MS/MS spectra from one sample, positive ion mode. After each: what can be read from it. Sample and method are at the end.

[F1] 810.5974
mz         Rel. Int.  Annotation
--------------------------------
184.0735   999
625.5272   170
808.5799   143
208.0044   139
605.5377   125
146.9802   118
445.2578   118
185.0785   110
572.3093   110
552.5009   106        C34H66NO4+
239.2333   96
282.1105   94
265.2780   92
756.5357   90
186.0778   88
725.5519   88         C42H78O7P+
654.9039   86
802.3948   86
What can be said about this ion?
Likely the lipid PC 38:4 (C46H84NO8P, [M+H]+). Confidence 0.74. RT = 7.7 min

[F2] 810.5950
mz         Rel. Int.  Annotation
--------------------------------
184.0722   999
810.5848   195
625.5187   160
293.0659   148
771.9883   130
485.3187   128
563.3751   126
549.4910   124
480.3440   113        C24H51NO6P+
254.8280   111
807.1426   111
746.4323   109
748.5410   109
112.1119   105        C7H14N+
528.3245   105
577.5212   105        C37H69O4+
661.2473   105
712.3332   105
Identity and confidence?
C46H85NO8P+; most likely C46H84NO8P as [M+H]+. No structure assigned. A better scan would help confirm this. Confidence 0.75. RT = 7.9 min

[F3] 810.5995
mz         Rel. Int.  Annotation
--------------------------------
184.0727   999
98.9847    131        H4O4P+
810.6082   119        C46H85NO8P+ (precursor)
185.0827   117
750.5674   110
749.5095   102
125.0019   101
319.2689   101
164.0099   98         C4H7NO4P+
689.7446   98
756.5578   98         C42H79NO8P+
146.9771   92
242.1818   92
330.2555   92
113.1310   90
629.3015   89
405.9684   87
253.9246   84
What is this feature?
Likely the lipid PC 38:4 (C46H84NO8P, [M+H]+). Confidence 0.79. RT = 8.1 min

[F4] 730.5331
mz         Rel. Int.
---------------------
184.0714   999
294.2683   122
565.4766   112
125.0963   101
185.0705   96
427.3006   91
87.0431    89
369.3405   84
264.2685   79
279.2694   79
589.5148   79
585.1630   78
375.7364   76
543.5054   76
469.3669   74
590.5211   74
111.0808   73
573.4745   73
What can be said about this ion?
Tentative composition C40H77NO8P+. RT = 8.1 min

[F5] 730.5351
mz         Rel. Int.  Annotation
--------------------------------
184.0731   999
591.5409   217
124.9965   94
163.1456   92
277.2869   89         C20H37+
216.0948   86
264.2560   85
589.5577   85         C39H73O3+
633.3575   83
178.1168   82
634.5788   81         C40H76NO4+
245.2355   79
183.9931   78
145.0867   76         C7H13O3+
656.5079   72
472.2187   69
159.1209   66
587.4888   65
Identity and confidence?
Tentative composition C40H77NO8P+. Confidence 0.81. RT = 8.2 min

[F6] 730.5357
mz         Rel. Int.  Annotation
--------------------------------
184.0738   999
589.5164   292        C38H69O4+
631.5513   229
591.5281   192
544.5133   161
86.0960    154        C5H12N+
592.5430   147
184.1167   140
109.0993   138
730.5348   136        C40H77NO8P+ (precursor)
288.1890   131
387.0600   131
590.5190   126
479.2457   122
378.3376   119        C24H44NO2+
308.2964   117        C20H38NO+
542.5044   115
176.1427   112        C12H18N+
Which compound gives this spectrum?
Tentative composition C40H77NO8P+. Confidence 0.74. RT = 8.3 min

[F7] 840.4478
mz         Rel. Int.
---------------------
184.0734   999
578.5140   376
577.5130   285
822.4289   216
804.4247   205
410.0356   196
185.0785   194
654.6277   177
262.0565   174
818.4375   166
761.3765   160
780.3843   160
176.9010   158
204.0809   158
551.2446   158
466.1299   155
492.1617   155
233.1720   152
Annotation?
Precursor loses 2 H2O to 804.4247. RT = 8.9 min

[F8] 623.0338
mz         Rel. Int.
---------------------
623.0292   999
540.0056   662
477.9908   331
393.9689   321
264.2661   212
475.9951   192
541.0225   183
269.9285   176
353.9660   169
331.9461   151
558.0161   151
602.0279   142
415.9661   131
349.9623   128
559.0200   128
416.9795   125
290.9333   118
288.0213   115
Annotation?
Precursor loses CH2O2 + H2O to 559.0200. RT = 9.1 min

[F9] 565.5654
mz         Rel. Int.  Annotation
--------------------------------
310.3102   999        C20H40NO+
282.2789   882        C18H36NO+
311.3145   408
281.2928   197
283.2821   195
299.3061   184        C18H39N2O+
300.3076   170
309.3257   138        C20H41N2+
327.3338   123
95.0862    97         C7H11+
312.3228   96
328.3410   90
562.3183   75
276.7541   69
193.0236   59
123.1144   55
139.1061   55
284.2879   54
Annotation?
[M+H]+ of C36H72N2O2; a weak lead is N-[2-(hexadecanoylamino)ethyl]octadecanamide, CCCCCCCCCCCCCCCCCC(=O)NCCNC(=O)CCCCCCCCCCCCCCC or something close to it. A better scan would help confirm this. Confidence 0.69. RT = 10.1 min.
Ranked candidates for C36H72N2O2 [M+H]+: N-[2-(hexadecanoylamino)ethyl]octadecanamide, CCCCCCCCCCCCCCCCCC(=O)NCCNC(=O)CCCCCCCCCCCCCCC: 0.69; not listed: 0.31

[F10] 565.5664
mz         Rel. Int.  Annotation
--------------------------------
310.3110   999        C20H40NO+
282.2799   653        C18H36NO+
299.3082   304        C18H39N2O+
327.3366   304        C20H43N2O+
309.3238   280
311.3134   195
283.2827   143
281.2936   106        C18H37N2+
95.0863    99         C7H11+
300.3100   84
284.2836   76
312.3200   73
563.3639   70
547.3413   53
565.5648   53         C36H73N2O2+ (precursor)
443.1426   52
419.2937   46
563.4989   46
What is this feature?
[M+H]+ of C36H72N2O2; probably N-[2-(hexadecanoylamino)ethyl]octadecanamide, CCCCCCCCCCCCCCCCCC(=O)NCCNC(=O)CCCCCCCCCCCCCCC or a near isomer. Confidence 0.70. RT = 10.2 min.
Ranked candidates for C36H72N2O2 [M+H]+: N-[2-(hexadecanoylamino)ethyl]octadecanamide, CCCCCCCCCCCCCCCCCC(=O)NCCNC(=O)CCCCCCCCCCCCCCC: 0.70; not listed: 0.30

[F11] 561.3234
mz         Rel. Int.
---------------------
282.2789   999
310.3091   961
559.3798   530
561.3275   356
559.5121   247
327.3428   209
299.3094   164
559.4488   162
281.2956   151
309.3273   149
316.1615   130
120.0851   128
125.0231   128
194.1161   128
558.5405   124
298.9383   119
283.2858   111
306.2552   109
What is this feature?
Unknown. RT = 10.2 min

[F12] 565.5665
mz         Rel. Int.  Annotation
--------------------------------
282.2789   999        C18H36NO+
310.3109   944        C20H40NO+
311.3119   342
299.3047   298        C18H39N2O+
327.3360   246        C20H43N2O+
283.2818   169
309.3265   142        C20H41N2+
281.2954   133        C18H37N2+
300.3064   89
328.3441   87
312.3192   66
565.5602   52         C36H73N2O2+ (precursor)
283.3190   32
327.3784   32
104.8745   26
109.1017   26
309.8314   24
282.0507   24
Annotation?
[M+H]+ of C36H72N2O2; probably N-[2-(hexadecanoylamino)ethyl]octadecanamide, CCCCCCCCCCCCCCCCCC(=O)NCCNC(=O)CCCCCCCCCCCCCCC or a near isomer. Confidence 0.72. RT = 10.3 min.
Ranked candidates for C36H72N2O2 [M+H]+: N-[2-(hexadecanoylamino)ethyl]octadecanamide, CCCCCCCCCCCCCCCCCC(=O)NCCNC(=O)CCCCCCCCCCCCCCC: 0.72; not listed: 0.28

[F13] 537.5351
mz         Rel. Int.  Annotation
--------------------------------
282.2799   999        C18H36NO+
283.2827   244
499.2738   167
281.2964   163        C18H37N2+
299.3030   154
253.0418   122
309.1075   104
365.1683   87
311.2979   66
210.1459   52
165.1601   50
300.3122   48
242.2840   46         C16H36N+
486.5244   44
534.3323   43
254.0451   42
477.2863   41
89.0614    40
Identity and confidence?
Tentative composition C34H69N2O2+. Confidence 0.57. RT = 10.4 min.
Ranked candidates for C34H68N2O2 [M+H]+: N-[2-(hexadecanoylamino)ethyl]hexadecanamide, CCCCCCCCCCCCCCCC(=O)NCCNC(=O)CCCCCCCCCCCCCCC: 0.29; not listed: 0.71

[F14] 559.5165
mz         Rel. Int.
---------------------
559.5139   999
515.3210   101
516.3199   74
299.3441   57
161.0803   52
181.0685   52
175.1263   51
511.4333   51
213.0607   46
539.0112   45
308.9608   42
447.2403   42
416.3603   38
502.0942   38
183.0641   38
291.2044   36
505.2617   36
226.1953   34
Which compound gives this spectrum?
Composition C34H68N2NaO2+; not identified further. This ion alone may not settle the call. RT = 10.5 min

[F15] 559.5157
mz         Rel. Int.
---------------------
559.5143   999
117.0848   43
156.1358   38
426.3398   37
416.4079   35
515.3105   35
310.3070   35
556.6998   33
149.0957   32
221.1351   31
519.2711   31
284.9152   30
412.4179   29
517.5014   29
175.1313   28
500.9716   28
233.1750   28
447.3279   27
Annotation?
Tentative composition C34H68N2NaO2+. This ion alone may not settle the call. RT = 10.5 min

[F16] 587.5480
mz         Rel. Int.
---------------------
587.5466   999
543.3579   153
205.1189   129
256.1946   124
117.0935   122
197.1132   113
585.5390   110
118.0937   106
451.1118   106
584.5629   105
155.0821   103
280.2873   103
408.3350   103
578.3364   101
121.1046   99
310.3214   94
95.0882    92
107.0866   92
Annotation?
Tentative composition C36H72N2NaO2+. This ion alone may not settle the call. RT = 10.8 min

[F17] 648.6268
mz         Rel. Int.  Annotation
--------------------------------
264.2668   999        C18H34N+
265.2707   177
282.2844   152
380.2506   116
612.6033   108        C42H78NO+
630.6211   103        C42H80NO2+
399.1441   100
88.0493    99
177.1630   85         C13H21+
222.2214   83         C15H28N+
310.3106   81         C20H40NO+
556.3201   74
150.8851   73
387.2365   71
355.0449   68
357.1493   68
633.6542   68
423.3325   67
Annotation?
Likely the lipid Cer 42:2;O2 (C42H81NO3, [M+H]+). Confidence 0.74. RT = 12.7 min

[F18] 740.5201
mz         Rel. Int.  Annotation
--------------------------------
164.0084   999        C2H8NNaO4P+
740.5150   742        C39H76NNaO8P+ (precursor)
120.9658   682
577.5206   643
603.5353   444
599.5078   428
697.4892   319
600.5042   287        C33H72NNaO4P+
698.4709   240        C36H70NNaO8P+
265.2555   236
698.5106   215        C37H74NNaO7P+
674.6063   213
165.0083   201
441.2272   180
458.2675   180
699.4836   162
127.1505   157
442.2227   148
Best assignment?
Tentative composition C39H76NNaO8P+. Confidence 0.64. RT = 13.1 min

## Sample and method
Instrument: maXis
Run type: blank
Data set: CF Strains ASM Media
